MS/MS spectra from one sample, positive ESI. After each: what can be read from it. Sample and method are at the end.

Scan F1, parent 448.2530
97.0646 999 C6H9O+
115.0753 845 C6H11O2+
169.0860 732 C9H13O3+
99.0439 691 C5H7O2+
113.0596 425 C6H9O2+
109.0647 376 C7H9O+
131.0703 359 C6H11O3+
101.0593 318 C5H9O2+
123.0804 285 C8H11O+
125.0601 237 C7H9O2+
127.0752 234 C7H11O2+
157.0858 186 C8H13O3+
111.0802 181 C7H11O+
141.0915 144 C8H13O2+
99.0802 135 C6H11O+
111.0442 131 C6H7O2+
137.0960 130 C9H13O+
95.0852 120 C7H11+
187.0966 117 C9H15O4+
318.1932 109
141.0563 87
107.0864 71 C8H11+
121.1004 70 C9H13+
109.1015 69 C8H13+
334.0310 67
183.9070 66
342.2108 65
214.8222 63
226.8471 59
119.0742 57
133.9642 55
228.9494 52
250.0360 50
228.9646 50
Call: Ion formula probably C21H38NO9+. Confidence 0.59. tR 88 s.

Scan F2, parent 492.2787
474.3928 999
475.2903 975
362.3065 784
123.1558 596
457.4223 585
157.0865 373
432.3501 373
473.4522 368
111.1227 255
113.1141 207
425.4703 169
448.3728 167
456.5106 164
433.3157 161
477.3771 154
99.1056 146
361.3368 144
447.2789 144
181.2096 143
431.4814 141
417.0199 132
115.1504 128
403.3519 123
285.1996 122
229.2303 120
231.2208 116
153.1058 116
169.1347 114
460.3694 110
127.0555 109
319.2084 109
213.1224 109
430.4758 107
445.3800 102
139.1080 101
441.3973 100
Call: Ion formula C23H42NO10+; adduct and structure open. A better scan would help confirm this. Some main peaks are unassigned, so the spectrum may be mixed. tR 91 s.

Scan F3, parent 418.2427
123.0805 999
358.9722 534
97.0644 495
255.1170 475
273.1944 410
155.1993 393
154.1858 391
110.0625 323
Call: Ion formula probably C20H36NO8+. tR 91 s.

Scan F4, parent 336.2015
318.2056 999
164.1069 519 C10H14NO+
204.1382 496 C13H18NO+
222.1494 479 C13H20NO2+
123.0805 418 C8H11O+
318.1728 338
318.2409 322
162.1281 312 C11H16N+
138.0917 303 C8H12NO+
113.0601 223 C6H9O2+
247.2076 204
97.0643 198 C6H9O+
101.0598 180 C5H9O2+
115.0753 177 C6H11O2+
90.0847 154
180.1150 152 C11H16O2+•
93.9202 151
294.1750 149
99.0441 145 C5H7O2+
110.1229 134
99.0070 122 C4H3O3+
192.1146 114 C12H16O2+•
148.8817 110
Call: Ion formula probably C15H30NO7+. This ion alone may not settle the call. Confidence 0.78. tR 92 s.

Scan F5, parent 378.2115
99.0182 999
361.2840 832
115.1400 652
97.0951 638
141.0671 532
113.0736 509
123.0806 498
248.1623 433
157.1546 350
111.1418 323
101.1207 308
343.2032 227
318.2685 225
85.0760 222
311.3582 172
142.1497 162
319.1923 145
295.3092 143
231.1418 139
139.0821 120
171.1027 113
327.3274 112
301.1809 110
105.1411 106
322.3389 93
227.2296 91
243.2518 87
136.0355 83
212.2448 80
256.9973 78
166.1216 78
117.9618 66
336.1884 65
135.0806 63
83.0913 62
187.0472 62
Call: Small ions: 135.0806 C9H11O+, 123.0806 C8H11O+, 85.0760 C4H9N2+. tR 97 s.

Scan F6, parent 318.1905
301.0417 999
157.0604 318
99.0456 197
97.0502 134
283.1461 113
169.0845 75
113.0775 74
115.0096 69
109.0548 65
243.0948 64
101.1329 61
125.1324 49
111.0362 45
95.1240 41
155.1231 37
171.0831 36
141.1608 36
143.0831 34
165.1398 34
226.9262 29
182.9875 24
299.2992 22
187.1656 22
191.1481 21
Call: Ion formula C15H28NO6+; adduct and structure open. A better scan would help confirm this. Some main peaks are unassigned, so the spectrum may be mixed. tR 98 s.

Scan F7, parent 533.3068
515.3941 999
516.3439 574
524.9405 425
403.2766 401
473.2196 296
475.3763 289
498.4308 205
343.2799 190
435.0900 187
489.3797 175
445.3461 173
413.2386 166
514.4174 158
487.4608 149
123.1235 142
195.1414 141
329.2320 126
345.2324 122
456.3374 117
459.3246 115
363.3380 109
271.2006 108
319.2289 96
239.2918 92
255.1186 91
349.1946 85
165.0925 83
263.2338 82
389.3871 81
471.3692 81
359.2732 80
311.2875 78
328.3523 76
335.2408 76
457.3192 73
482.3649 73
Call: Ion formula probably C28H46NaO8+. A better scan would help confirm this. Some main peaks are unassigned, so the spectrum may be mixed. tR 101 s.

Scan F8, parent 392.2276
113.0598 999 C6H9O2+
99.0440 948 C5H7O2+
97.0645 815 C6H9O+
123.0808 565 C8H11O+
115.0753 425 C6H11O2+
111.0806 337 C7H11O+
374.2325 326
131.0696 290 C6H11O3+
169.0859 266 C9H13O3+
374.2762 258
101.0595 243 C5H9O2+
164.1062 224 C10H14NO+
141.0914 218 C8H13O2+
121.1005 185 C9H13+
157.0864 185 C8H13O3+
125.0598 184 C7H9O2+
95.0850 183 C7H11+
109.0652 174 C7H9O+
109.1009 174 C8H13+
153.0903 173 C9H13O2+
125.0962 172 C8H13O+
127.0753 172 C7H11O2+
206.0835 159
130.0156 153
309.0063 150
308.6906 137
150.8338 135
Call: Ion formula probably C18H34NO8+. Confidence 0.64. tR 101 s.

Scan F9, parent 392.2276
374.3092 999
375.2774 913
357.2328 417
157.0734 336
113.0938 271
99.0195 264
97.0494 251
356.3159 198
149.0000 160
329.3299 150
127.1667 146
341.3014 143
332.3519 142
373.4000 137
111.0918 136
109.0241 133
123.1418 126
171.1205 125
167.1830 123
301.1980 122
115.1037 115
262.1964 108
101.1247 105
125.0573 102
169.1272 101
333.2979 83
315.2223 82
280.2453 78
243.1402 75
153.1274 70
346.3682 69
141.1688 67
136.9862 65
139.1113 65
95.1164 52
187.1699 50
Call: Small ions: 153.1274 C10H17O+, 111.0918 C6H11N2+, 99.0195 C3H3N2O2+. tR 101 s.

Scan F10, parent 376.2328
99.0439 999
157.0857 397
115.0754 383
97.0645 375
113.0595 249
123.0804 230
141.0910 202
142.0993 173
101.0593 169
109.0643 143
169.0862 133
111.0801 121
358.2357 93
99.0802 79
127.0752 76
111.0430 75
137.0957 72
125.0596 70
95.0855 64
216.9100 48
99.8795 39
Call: Formula candidates: C18H34NO7+ 0.59. Under C18H34NO7+: fragments: 169.0862 C9H13O3+, 157.0857 C8H13O3+, 141.0910 C8H13O2+, 137.0957 C9H13O+, 127.0752 C7H11O2+, 125.0596 C7H9O2+, 123.0804 C8H11O+, 115.0754 C6H11O2+, 113.0595 C6H9O2+, 111.0801 C7H11O+, 109.0643 C7H9O+, 101.0593 C5H9O2+, 99.0802 C6H11O+, 99.0439 C5H7O2+, 97.0645 C6H9O+, 95.0855 C7H11+. tR 106 s.

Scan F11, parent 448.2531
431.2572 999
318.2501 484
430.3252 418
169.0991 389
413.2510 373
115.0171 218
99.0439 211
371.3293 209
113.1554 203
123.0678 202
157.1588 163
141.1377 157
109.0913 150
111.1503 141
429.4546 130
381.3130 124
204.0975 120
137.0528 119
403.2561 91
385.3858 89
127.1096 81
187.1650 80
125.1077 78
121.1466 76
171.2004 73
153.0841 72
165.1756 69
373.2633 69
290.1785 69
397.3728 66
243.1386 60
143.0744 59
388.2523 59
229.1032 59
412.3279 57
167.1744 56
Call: Small ions: 157.1588 C10H21O+, 125.1077 C7H13N2+, 99.0439 C5H7O2+. tR 107 s.

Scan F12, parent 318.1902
99.0438 999 C5H7O2+
97.0646 401 C6H9O+
157.0860 376 C8H13O3+
115.0753 359 C6H11O2+
101.0595 132 C5H9O2+
113.0595 88 C6H9O2+
123.0806 87 C8H11O+
169.0855 60 C9H13O3+
141.0909 59 C8H13O2+
111.0803 58 C7H11O+
95.0855 52 C7H11+
145.0493 52 C6H9O4+
125.0599 51 C7H9O2+
109.0645 50 C7H9O+
137.0968 45 C9H13O+
127.0756 42 C7H11O2+
109.1009 39
111.0441 36
203.0920 28
121.1011 25
125.0960 24
134.9535 24
300.1924 24
167.1064 23
301.6925 22
Call: Ion C15H28NO6+, likely [M+NH4]+ of C15H24O6; structure open. Confidence 0.88. tR 110 s.
Ranked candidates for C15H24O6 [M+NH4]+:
  0.11 CC=COC1C(C2COC(C)(C)O2)OC2OC(C)(C)OC21
  0.89 other

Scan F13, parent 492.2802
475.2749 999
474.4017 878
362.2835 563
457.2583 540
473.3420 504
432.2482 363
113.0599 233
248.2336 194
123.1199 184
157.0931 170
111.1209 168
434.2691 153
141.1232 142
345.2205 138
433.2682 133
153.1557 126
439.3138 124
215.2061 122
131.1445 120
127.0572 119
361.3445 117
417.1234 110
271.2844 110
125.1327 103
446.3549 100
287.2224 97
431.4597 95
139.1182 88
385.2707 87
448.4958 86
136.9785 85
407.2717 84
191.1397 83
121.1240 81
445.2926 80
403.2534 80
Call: Ion formula probably C23H42NO10+. A better scan would help confirm this. Some main peaks are unassigned, so the spectrum may be mixed. tR 112 s.

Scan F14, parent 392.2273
99.0438 999 C5H7O2+
97.0646 902 C6H9O+
113.0596 786 C6H9O2+
115.0752 482 C6H11O2+
101.0594 437 C5H9O2+
111.0803 435 C7H11O+
131.0702 412 C6H11O3+
164.1074 400 C10H14NO+
123.0806 386 C8H11O+
374.2434 290
127.0755 274 C7H11O2+
141.0917 255 C8H13O2+
157.0859 248 C8H13O3+
125.0599 230 C7H9O2+
374.1878 211
137.0960 201 C9H13O+
111.0429 195
142.1009 191
99.0793 173
276.1679 166
178.1212 162
118.8452 158
309.0551 145
234.2000 141
93.8658 140
Call: Ion formula probably C18H34NO8+. Confidence 0.64. tR 112 s.

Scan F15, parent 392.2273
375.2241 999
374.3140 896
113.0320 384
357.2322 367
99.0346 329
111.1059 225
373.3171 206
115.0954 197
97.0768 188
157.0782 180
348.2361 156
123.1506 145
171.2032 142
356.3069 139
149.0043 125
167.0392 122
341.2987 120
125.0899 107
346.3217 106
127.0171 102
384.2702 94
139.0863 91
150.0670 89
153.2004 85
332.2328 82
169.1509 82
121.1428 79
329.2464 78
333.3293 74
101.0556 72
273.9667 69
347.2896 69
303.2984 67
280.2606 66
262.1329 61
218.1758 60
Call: Small ions: 139.0863 C7H11N2O+. tR 113 s.

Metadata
Organism: Homo sapiens
Mass spectrometer: LTQ Orbitrap Velos
Sample: extract: chloroform/methanol lipid phase (MPLEx); material: hepatocarcinoma cell line cells; method: lipidomics LC-MS/MS positive mode, LTQ Orbitrap Velos; treatment: Ebola virus infection; time: 72 h
Dataset: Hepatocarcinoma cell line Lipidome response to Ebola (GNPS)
